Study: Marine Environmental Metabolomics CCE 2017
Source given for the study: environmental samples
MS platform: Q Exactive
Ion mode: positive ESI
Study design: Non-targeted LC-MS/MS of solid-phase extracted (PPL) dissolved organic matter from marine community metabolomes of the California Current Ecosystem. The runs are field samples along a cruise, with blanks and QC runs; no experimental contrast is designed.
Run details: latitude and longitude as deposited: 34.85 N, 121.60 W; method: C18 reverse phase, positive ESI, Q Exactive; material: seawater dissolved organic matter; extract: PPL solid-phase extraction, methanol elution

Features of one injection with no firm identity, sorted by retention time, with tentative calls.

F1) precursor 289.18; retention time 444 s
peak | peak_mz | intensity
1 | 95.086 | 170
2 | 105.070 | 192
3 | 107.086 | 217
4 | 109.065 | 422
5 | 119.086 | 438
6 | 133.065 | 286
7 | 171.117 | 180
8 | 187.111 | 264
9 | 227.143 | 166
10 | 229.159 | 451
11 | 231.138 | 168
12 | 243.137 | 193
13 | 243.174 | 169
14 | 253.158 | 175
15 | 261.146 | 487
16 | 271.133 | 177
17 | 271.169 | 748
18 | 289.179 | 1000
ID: Small ions: 171.117 C13H15+, 119.086 C9H11+, 109.065 C7H9O+, 107.086 C8H11+, 105.070 C8H9+, 95.086 C7H11+. No confident formula. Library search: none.

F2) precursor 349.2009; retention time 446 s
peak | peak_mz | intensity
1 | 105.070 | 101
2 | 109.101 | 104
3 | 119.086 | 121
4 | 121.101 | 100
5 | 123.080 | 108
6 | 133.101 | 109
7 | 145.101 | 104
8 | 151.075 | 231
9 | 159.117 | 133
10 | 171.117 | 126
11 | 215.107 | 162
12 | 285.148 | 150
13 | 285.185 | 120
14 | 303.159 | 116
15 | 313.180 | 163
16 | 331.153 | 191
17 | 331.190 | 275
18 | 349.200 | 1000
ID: Small ions: 171.117 C13H15+, 159.117 C12H15+, 151.075 C9H11O2+, 123.080 C8H11O+, 121.101 C9H13+, 119.086 C9H11+, 109.101 C8H13+, 105.070 C8H9+. No confident formula. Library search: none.

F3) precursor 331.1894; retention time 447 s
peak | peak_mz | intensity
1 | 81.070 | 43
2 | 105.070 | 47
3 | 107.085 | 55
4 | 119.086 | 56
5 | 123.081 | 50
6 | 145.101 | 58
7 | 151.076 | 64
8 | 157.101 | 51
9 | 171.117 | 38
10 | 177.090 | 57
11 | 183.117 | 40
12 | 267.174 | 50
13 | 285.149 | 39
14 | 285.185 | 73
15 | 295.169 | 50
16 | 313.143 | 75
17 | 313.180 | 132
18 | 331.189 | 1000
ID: Small ions: 171.117 C13H15+, 151.076 C9H11O2+, 123.081 C8H11O+, 119.086 C9H11+, 107.085 C8H11+, 105.070 C8H9+, 81.070 C6H9+. No confident formula. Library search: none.

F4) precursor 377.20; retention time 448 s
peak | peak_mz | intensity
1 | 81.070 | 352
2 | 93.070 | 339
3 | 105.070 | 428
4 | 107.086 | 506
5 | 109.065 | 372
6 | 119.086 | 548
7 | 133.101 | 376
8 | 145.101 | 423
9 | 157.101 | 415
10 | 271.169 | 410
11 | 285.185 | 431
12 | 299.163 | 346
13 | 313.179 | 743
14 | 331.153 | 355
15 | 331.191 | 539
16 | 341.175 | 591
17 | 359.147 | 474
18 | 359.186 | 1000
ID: Small ions: 119.086 C9H11+, 109.065 C7H9O+, 107.086 C8H11+, 105.070 C8H9+, 93.070 C7H9+, 81.070 C6H9+. No confident formula. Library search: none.

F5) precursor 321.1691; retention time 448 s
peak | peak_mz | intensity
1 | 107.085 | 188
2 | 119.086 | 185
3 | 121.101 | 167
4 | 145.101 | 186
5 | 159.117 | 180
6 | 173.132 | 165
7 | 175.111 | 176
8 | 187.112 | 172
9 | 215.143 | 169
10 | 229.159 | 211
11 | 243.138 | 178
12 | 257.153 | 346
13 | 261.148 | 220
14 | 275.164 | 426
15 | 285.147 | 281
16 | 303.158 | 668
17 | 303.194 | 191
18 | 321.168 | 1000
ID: Small ions: 173.132 C13H17+, 159.117 C12H15+, 121.101 C9H13+, 119.086 C9H11+, 107.085 C8H11+. No confident formula. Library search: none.

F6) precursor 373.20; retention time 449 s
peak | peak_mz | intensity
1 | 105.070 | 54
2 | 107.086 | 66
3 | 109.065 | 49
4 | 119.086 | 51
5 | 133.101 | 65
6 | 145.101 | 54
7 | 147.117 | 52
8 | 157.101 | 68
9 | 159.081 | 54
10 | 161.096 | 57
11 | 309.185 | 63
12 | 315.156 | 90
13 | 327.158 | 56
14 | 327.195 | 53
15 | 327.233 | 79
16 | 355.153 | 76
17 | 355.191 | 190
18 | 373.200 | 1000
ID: Small ions: 147.117 C11H15+, 119.086 C9H11+, 109.065 C7H9O+, 107.086 C8H11+, 105.070 C8H9+. No confident formula. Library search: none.

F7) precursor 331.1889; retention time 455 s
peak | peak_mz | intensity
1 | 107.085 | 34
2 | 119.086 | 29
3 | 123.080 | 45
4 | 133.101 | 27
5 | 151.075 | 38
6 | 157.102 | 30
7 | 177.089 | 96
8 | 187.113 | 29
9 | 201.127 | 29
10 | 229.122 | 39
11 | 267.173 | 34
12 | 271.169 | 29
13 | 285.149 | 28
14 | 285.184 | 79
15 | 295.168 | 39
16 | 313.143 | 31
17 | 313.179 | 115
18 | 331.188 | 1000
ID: Small ions: 123.080 C8H11O+, 119.086 C9H11+, 107.085 C8H11+. No confident formula. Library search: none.

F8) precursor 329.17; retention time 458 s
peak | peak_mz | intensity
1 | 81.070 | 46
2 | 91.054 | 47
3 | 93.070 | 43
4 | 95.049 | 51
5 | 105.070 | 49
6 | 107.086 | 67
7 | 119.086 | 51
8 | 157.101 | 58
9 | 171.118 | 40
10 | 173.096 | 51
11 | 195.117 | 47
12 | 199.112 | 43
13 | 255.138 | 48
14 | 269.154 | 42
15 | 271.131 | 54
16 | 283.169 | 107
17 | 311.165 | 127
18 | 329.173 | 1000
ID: Small ions: 119.086 C9H11+, 107.086 C8H11+, 105.070 C8H9+, 95.049 C6H7O+, 93.070 C7H9+, 91.054 C7H7+, 81.070 C6H9+. No confident formula. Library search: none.

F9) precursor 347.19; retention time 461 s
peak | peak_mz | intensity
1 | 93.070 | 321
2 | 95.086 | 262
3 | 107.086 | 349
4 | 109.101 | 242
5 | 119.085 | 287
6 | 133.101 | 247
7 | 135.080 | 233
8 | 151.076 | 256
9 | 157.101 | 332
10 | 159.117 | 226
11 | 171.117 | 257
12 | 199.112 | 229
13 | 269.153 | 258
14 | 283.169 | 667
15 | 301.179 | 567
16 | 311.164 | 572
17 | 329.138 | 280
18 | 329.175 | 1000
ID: Reads as calcium adduct ion (CaC16H34NO2Cl+). Estimated probability 0.64.

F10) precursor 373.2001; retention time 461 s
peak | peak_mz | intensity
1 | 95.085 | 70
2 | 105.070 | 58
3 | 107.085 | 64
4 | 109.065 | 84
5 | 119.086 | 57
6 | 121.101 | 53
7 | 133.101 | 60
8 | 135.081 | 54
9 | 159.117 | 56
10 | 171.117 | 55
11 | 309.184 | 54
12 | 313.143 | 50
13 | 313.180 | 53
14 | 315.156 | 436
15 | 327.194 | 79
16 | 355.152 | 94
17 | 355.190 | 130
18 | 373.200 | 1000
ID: Small ions: 171.117 C13H15+, 159.117 C12H15+, 135.081 C9H11O+, 121.101 C9H13+, 119.086 C9H11+, 109.065 C7H9O+, 107.085 C8H11+, 105.070 C8H9+, 95.085 C7H11+. No confident formula. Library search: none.

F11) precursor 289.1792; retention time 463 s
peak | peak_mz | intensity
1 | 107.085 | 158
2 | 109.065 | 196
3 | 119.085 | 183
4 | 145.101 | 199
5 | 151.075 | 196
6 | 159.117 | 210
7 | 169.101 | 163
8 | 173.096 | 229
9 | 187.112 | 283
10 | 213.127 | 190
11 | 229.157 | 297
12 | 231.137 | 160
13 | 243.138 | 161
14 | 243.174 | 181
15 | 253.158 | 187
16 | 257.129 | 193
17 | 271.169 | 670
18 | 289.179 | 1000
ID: Small ions: 169.101 C13H13+, 159.117 C12H15+, 151.075 C9H11O2+, 119.085 C9H11+, 109.065 C7H9O+, 107.085 C8H11+. No confident formula. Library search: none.

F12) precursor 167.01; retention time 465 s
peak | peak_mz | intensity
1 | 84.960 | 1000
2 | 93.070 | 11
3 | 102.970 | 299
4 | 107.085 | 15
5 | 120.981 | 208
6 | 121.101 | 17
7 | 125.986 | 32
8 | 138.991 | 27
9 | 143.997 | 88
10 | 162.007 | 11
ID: Reads as calcium adduct ion (CaC3H8N2O2Na+). Estimated probability 0.86.

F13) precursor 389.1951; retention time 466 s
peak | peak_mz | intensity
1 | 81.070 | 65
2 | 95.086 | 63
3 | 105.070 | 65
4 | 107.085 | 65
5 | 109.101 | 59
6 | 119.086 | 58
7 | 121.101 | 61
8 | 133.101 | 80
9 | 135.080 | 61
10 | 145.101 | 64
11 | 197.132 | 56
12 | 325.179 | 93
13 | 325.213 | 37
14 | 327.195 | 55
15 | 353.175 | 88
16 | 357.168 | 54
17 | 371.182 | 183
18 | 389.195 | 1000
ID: Small ions: 135.080 C9H11O+, 121.101 C9H13+, 119.086 C9H11+, 109.101 C8H13+, 107.085 C8H11+, 105.070 C8H9+, 95.086 C7H11+, 81.070 C6H9+. No confident formula. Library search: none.

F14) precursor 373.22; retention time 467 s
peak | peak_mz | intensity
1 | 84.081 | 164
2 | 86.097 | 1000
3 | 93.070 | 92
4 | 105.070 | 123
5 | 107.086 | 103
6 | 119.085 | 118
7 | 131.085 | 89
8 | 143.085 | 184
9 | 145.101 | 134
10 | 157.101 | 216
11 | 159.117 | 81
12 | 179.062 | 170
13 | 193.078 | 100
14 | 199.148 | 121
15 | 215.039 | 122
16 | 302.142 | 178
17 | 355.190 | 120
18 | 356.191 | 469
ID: Small ions: 159.117 C12H15+, 143.085 C11H11+, 131.085 C10H11+, 119.085 C9H11+, 107.086 C8H11+, 105.070 C8H9+, 93.070 C7H9+, 86.097 C5H12N+, 84.081 C5H10N+. No confident formula. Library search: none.

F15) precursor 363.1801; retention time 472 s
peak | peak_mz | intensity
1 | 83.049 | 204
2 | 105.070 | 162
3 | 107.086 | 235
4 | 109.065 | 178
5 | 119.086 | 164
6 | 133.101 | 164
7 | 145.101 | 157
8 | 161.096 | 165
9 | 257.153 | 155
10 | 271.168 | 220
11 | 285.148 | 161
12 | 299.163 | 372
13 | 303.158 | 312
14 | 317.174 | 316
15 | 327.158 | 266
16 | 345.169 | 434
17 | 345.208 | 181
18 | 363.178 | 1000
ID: Small ions: 119.086 C9H11+, 109.065 C7H9O+, 107.086 C8H11+, 105.070 C8H9+, 83.049 C5H7O+. No confident formula. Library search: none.

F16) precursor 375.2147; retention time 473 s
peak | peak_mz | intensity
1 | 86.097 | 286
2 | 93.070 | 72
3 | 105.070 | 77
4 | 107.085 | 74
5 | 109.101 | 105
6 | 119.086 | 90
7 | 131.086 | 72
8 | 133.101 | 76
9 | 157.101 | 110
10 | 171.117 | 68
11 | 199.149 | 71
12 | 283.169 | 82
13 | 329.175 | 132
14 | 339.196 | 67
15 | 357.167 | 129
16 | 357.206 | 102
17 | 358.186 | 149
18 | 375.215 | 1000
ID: Small ions: 171.117 C13H15+, 131.086 C10H11+, 119.086 C9H11+, 109.101 C8H13+, 107.085 C8H11+, 105.070 C8H9+, 93.070 C7H9+, 86.097 C5H12N+. No confident formula. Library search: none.

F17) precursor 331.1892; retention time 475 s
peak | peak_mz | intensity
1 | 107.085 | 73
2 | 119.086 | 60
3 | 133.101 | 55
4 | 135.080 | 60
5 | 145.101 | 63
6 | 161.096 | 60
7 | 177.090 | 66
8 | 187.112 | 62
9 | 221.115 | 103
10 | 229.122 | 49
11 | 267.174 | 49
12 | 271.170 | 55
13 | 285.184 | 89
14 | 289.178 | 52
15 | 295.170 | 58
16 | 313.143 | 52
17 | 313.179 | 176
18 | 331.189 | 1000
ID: Small ions: 135.080 C9H11O+, 119.086 C9H11+, 107.085 C8H11+. No confident formula. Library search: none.

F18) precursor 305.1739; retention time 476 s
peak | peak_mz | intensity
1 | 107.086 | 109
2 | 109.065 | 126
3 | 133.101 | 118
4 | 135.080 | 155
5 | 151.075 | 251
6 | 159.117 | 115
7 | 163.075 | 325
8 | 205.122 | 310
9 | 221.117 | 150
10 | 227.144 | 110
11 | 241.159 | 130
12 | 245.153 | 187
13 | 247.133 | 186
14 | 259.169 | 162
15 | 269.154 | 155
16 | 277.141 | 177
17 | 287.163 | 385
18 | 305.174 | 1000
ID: Small ions: 159.117 C12H15+, 135.080 C9H11O+, 109.065 C7H9O+, 107.086 C8H11+. No confident formula. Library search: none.

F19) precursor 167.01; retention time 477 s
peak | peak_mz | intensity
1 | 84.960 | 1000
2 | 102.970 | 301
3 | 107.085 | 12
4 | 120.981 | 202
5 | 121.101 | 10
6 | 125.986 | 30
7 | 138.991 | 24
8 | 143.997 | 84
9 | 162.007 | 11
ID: Reads as calcium adduct ion (CaC3H8N2O2Na+). Estimated probability 0.86.

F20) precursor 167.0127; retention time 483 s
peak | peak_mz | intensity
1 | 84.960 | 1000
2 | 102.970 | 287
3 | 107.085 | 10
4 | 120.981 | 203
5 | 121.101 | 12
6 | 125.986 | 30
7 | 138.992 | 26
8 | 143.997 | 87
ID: Likely inorganic or metal-containing ion. Estimated probability 0.80.

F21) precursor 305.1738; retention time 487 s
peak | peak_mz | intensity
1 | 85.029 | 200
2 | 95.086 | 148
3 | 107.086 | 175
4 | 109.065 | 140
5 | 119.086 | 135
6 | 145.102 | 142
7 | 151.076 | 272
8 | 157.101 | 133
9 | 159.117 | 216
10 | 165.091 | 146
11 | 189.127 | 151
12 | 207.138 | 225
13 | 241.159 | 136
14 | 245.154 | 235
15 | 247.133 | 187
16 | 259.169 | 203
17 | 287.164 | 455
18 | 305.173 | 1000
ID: Small ions: 159.117 C12H15+, 151.076 C9H11O2+, 119.086 C9H11+, 109.065 C7H9O+, 107.086 C8H11+, 95.086 C7H11+, 85.029 C4H5O2+. No confident formula. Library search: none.

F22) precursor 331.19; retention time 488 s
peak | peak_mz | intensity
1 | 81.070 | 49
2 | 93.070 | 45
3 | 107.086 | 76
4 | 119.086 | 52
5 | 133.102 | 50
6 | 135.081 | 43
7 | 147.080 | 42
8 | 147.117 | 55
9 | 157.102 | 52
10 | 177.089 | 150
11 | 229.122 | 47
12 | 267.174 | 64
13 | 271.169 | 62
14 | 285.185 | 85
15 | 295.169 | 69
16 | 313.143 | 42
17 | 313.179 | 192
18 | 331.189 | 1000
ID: Small ions: 147.117 C11H15+, 147.080 C10H11O+, 135.081 C9H11O+, 119.086 C9H11+, 107.086 C8H11+, 93.070 C7H9+, 81.070 C6H9+. No confident formula. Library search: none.

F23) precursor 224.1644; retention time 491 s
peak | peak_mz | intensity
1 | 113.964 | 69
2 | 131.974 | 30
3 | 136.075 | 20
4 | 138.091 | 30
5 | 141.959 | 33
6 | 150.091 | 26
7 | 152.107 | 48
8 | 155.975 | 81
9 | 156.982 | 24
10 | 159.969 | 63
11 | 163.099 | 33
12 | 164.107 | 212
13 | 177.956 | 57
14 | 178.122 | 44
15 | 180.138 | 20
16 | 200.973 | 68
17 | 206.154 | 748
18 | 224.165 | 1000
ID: Small ions: 164.107 C10H14NO+, 152.107 C9H14NO+. No confident formula. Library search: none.

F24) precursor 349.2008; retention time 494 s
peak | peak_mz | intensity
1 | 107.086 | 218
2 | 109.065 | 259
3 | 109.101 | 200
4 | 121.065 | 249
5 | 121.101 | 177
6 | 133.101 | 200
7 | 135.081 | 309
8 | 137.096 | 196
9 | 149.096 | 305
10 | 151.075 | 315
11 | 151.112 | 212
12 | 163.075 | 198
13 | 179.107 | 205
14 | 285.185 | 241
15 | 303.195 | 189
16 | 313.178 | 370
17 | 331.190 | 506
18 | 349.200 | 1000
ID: Small ions: 151.112 C10H15O+, 151.075 C9H11O2+, 149.096 C10H13O+, 137.096 C9H13O+, 135.081 C9H11O+, 121.101 C9H13+, 121.065 C8H9O+, 109.101 C8H13+, 109.065 C7H9O+, 107.086 C8H11+. No confident formula. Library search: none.

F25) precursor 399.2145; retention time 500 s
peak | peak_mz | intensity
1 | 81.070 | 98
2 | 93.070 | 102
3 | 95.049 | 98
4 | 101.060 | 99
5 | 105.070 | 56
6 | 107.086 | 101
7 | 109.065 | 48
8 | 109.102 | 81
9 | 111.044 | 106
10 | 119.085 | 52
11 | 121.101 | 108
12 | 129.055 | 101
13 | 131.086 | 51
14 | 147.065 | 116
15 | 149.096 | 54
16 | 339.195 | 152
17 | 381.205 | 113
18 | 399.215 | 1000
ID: Small ions: 149.096 C10H13O+, 147.065 C6H11O4+, 131.086 C10H11+, 129.055 C6H9O3+, 121.101 C9H13+, 119.085 C9H11+, 111.044 C6H7O2+, 109.102 C8H13+, 109.065 C7H9O+, 107.086 C8H11+, 105.070 C8H9+, 101.060 C5H9O2+, 95.049 C6H7O+, 93.070 C7H9+, 81.070 C6H9+. No confident formula. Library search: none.
